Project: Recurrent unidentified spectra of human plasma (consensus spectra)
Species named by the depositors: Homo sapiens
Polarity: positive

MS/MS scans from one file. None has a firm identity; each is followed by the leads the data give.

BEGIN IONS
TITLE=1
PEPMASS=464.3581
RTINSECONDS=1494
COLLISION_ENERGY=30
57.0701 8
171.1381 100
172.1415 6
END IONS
Likely Tetraethylene glycol di(2-ethylhexanoate), CCCCC(CC)C(=O)OCCOCCOCCOCCOC(=O)C(CC)CCCC (C24H46O7, [M+NH4]+).
Annotated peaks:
- 57.0701 = C4H9+
- 171.1381 = C10H19O2+
Candidates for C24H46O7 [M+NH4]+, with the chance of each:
- Tetraethylene glycol di(2-ethylhexanoate), CCCCC(CC)C(=O)OCCOCCOCCOCCOC(=O)C(CC)CCCC 0.75
- something else 0.25

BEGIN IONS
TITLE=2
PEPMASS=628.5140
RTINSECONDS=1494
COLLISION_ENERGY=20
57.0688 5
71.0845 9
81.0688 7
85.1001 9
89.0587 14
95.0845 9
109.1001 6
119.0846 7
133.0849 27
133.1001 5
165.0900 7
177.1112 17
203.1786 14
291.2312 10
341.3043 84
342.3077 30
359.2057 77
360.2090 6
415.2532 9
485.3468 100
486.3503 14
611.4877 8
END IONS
Likely formula C36H66O7 ([M+NH4]+, ion C36H70NO7+).
Annotated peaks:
- 119.0846 = C9H11+
- 203.1786 = C15H23+
- 291.2312 = C19H31O2+
- 341.3043 = C21H41O3+
- 359.2057 = C18H31O7+
- 485.3468 = C27H49O7+ (loss of C9H21N)
- 611.4877 = C36H67O7+ (loss of NH3)

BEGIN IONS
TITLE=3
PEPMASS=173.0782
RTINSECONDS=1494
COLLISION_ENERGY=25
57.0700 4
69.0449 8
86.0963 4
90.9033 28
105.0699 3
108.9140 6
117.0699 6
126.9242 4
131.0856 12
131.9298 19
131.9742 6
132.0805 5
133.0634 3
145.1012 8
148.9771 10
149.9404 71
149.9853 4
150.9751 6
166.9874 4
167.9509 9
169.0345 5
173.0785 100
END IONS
Reads as inorganic or metal-containing ion.

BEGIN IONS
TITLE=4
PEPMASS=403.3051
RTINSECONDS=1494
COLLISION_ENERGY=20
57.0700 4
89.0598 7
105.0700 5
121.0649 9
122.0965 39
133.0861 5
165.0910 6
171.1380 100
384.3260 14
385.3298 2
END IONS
[M+H]+ of C22H42O6; best candidate, uncertain: Triethylene glycol bis(2-ethylhexanoate), CCCCC(CC)C(=O)OCCOCCOCCOC(=O)C(CC)CCCC.
Annotated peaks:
- 105.0700 = C8H9+
- 121.0649 = C8H9O+
- 165.0910 = C10H13O2+
- 171.1380 = C10H19O2+
Candidates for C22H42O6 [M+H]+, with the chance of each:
- Triethylene glycol bis(2-ethylhexanoate), CCCCC(CC)C(=O)OCCOCCOCCOC(=O)C(CC)CCCC 0.57
- 2-[2-[2-(2-ethylhexanoyloxy)ethoxy]ethoxy]ethyl octanoate, CCCCCCCC(=O)OCCOCCOCCOC(=O)C(CC)CCCC 0.12
- something else 0.31

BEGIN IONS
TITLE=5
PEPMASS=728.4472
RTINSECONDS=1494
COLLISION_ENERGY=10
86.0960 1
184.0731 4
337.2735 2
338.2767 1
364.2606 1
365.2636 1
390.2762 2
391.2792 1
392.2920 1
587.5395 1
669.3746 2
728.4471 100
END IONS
Ion formula probably C38H67NO10P+.
Annotated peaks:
- 86.0960 = C5H12N+
- 184.0731 = C5H15NO4P+
- 337.2735 = C21H37O3+
- 364.2606 = C18H39NO4P+
- 390.2762 = C20H41NO4P+
- 392.2920 = C20H43NO4P+
- 669.3746 = C35H58O10P+ (loss of C3H9N)
- 728.4471 = C38H67NO10P+ precursor

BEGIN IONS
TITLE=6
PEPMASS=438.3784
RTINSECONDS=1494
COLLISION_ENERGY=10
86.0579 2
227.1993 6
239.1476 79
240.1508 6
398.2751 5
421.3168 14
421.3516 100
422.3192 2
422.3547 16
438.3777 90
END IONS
Likely formula C23H48O6 ([M+NH4]+, ion C23H52NO6+).

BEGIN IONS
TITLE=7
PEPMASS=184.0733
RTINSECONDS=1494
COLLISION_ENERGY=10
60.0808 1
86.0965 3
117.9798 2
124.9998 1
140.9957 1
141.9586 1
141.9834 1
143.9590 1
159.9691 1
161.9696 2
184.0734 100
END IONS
The ion is C5H15NO4P+.

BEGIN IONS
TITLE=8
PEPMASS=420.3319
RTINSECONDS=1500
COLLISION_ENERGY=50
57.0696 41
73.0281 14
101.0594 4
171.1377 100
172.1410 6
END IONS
Likely Triethylene glycol bis(2-ethylhexanoate), CCCCC(CC)C(=O)OCCOCCOCCOC(=O)C(CC)CCCC (C22H42O6, [M+NH4]+).
Annotated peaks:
- 57.0696 = C4H9+
- 73.0281 = C3H5O2+
- 101.0594 = C5H9O2+
- 171.1377 = C10H19O2+
Candidates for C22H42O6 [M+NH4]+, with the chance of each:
- Triethylene glycol bis(2-ethylhexanoate), CCCCC(CC)C(=O)OCCOCCOCCOC(=O)C(CC)CCCC 0.86
- something else 0.14

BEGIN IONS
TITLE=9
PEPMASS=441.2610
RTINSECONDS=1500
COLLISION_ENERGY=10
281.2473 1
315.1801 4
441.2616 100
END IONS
Ion formula probably C22H42KO6+. Another ion of the same compound would help confirm this.

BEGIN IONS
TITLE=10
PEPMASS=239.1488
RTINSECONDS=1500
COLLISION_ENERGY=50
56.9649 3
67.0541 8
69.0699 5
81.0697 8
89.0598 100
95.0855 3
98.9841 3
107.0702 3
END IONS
[M+H]+ of C10H22O6; best candidate, uncertain: pentaethylene glycol, OCCOCCOCCOCCOCCO.
Annotated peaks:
- 67.0541 = C5H7+ (loss of C5H16O6)
- 69.0699 = C5H9+ (loss of C5H14O6)
- 81.0697 = C6H9+ (loss of C4H14O6)
- 89.0598 = C4H9O2+ (loss of C6H14O4)
Candidates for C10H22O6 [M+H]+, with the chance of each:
- pentaethylene glycol, OCCOCCOCCOCCOCCO 0.57
- something else 0.43

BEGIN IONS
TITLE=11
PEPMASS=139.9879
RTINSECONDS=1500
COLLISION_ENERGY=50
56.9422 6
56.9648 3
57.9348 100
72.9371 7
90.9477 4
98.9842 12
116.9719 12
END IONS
Reads as inorganic or metal-containing ion.

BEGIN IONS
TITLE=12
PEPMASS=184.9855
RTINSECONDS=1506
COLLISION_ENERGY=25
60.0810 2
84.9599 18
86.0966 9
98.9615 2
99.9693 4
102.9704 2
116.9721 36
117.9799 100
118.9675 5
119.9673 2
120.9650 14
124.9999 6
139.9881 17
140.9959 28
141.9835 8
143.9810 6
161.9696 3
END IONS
Reads as inorganic or metal-containing ion.

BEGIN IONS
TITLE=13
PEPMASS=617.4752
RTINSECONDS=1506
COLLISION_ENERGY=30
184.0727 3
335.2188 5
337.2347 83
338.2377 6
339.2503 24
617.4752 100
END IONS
Ion formula probably C36H66NaO6+.
Annotated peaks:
- 335.2188 = C18H32NaO4+
- 337.2347 = C18H34NaO4+
- 339.2503 = C18H36NaO4+
- 617.4752 = C36H66NaO6+ precursor

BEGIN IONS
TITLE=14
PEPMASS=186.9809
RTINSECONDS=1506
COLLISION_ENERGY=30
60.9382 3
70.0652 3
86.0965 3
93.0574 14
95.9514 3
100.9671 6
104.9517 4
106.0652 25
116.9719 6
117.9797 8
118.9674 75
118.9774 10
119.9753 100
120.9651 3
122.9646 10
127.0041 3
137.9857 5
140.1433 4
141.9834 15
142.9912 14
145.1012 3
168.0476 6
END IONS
Reads as inorganic or metal-containing ion.

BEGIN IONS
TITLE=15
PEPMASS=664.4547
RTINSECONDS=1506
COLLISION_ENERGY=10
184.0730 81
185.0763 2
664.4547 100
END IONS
Likely formula C34H66NO9P ([M+H]+, ion C34H67NO9P+). Likely class: Glycerophospholipids.
Annotated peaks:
- 184.0730 = C5H15NO4P+
- 664.4547 = C34H67NO9P+ precursor

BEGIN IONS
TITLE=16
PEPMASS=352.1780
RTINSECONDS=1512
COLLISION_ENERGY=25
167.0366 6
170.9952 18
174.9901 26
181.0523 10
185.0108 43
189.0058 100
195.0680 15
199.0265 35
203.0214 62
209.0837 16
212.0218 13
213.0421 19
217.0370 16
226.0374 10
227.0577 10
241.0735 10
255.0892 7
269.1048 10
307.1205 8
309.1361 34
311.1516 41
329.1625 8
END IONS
Reads as metal adduct ion.

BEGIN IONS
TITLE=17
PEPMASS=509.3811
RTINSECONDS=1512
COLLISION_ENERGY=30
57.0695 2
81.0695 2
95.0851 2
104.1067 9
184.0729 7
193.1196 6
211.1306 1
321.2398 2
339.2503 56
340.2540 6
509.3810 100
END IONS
Ion formula probably C28H54NaO6+.
Annotated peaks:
- 184.0729 = C9H12O4+•
- 193.1196 = C10H18NaO2+
- 321.2398 = C18H34NaO3+ (loss of C10H20O3)
- 339.2503 = C18H36NaO4+ (loss of C10H18O2)
- 509.3810 = C28H54NaO6+ precursor

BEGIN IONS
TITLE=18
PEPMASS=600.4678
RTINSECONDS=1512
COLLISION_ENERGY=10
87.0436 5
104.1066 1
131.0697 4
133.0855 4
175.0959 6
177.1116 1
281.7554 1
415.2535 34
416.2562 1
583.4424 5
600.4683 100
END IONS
Likely Polidocanol, CCCCCCCCCCCCOCCOCCOCCOCCOCCOCCOCCOCCOCCO or a close isomer (C30H62O10, [M+NH4]+). Likely class: Organooxygen compounds.
Annotated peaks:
- 87.0436 = C4H7O2+
- 131.0697 = C6H11O3+
- 133.0855 = C6H13O3+
- 175.0959 = C8H15O4+
- 415.2535 = C18H39O10+ (loss of C12H27N)
- 583.4424 = C30H63O10+ (loss of NH3)
- 600.4683 = C30H66NO10+ precursor
Candidates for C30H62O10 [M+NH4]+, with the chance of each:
- Polidocanol, CCCCCCCCCCCCOCCOCCOCCOCCOCCOCCOCCOCCOCCO 0.80
- something else 0.20

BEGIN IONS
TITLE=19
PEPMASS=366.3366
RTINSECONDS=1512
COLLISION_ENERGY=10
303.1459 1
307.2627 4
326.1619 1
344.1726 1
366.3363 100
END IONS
Ion formula probably C23H44NO2+.
Annotated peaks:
- 307.2627 = C20H35O2+ (loss of C3H9N)
- 366.3363 = C23H44NO2+ precursor

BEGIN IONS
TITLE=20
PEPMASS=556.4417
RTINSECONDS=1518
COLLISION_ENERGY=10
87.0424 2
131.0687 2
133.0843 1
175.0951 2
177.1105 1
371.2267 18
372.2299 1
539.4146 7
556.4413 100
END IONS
[M+NH4]+ of C28H58O9; a weak lead is Octaethylene glycol monododecyl ether, CCCCCCCCCCCCOCCOCCOCCOCCOCCOCCOCCOCCO or something close to it. Likely class: Organooxygen compounds.
Annotated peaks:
- 371.2267 = C16H35O9+ (loss of C12H27N)
- 539.4146 = C28H59O9+ (loss of NH3)
- 556.4413 = C28H62NO9+ precursor
Candidates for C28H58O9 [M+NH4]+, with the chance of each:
- Octaethylene glycol monododecyl ether, CCCCCCCCCCCCOCCOCCOCCOCCOCCOCCOCCOCCO 0.68
- something else 0.32

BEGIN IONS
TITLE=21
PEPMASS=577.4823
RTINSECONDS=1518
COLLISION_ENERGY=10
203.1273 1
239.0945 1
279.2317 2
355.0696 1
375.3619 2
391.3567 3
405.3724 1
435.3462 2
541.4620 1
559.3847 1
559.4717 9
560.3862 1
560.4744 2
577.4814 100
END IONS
Ion formula probably C36H65O5+.
Annotated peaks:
- 203.1273 = C10H19O4+
- 279.2317 = C18H31O2+
- 375.3619 = C26H47O+
- 391.3567 = C26H47O2+ (loss of C10H18O3)
- 405.3724 = C27H49O2+ (loss of C9H16O3)
- 435.3462 = C27H47O4+ (loss of C9H18O)
- 541.4620 = C36H61O3+ (loss of 2 H2O)
- 559.4717 = C36H63O4+ (loss of H2O)
- 577.4814 = C36H65O5+ precursor

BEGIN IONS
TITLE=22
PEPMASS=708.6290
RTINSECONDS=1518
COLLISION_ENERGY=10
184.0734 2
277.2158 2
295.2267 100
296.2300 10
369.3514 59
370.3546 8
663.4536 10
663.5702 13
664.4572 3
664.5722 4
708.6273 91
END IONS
[M+NH4]+ of C47H78O3; a weak lead is CCCCCc1oc(CCCCCCCCC(=O)OC2CCC3(C)C(=CCC4C3CCC3(C)C(C(C)CCCC(C)C)CCC43)C2)c(C)c1C or something close to it. Likely class: Steroids and steroid derivatives.
Annotated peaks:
- 295.2267 = C18H31O3+
- 369.3514 = C27H45+
- 663.5702 = C45H75O3+ (loss of C2H7N)
- 708.6273 = C47H82NO3+ precursor
Candidates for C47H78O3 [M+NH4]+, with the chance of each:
- CCCCCc1oc(CCCCCCCCC(=O)OC2CCC3(C)C(=CCC4C3CCC3(C)C(C(C)CCCC(C)C)CCC43)C2)c(C)c1C 0.06
- CCCCCCc1cc(C)c(CCCCCCCCC(=O)OC2CCC3(C)C(=CCC4C3CCC3(C)C(C(C)CCCC(C)C)CCC43)C2)o1 0.06
- CCCc1oc(CCCCCCCCCCC(=O)OC2CCC3(C)C(=CCC4C3CCC3(C)C(C(C)CCCC(C)C)CCC43)C2)c(C)c1C 0.04
- something else 0.84
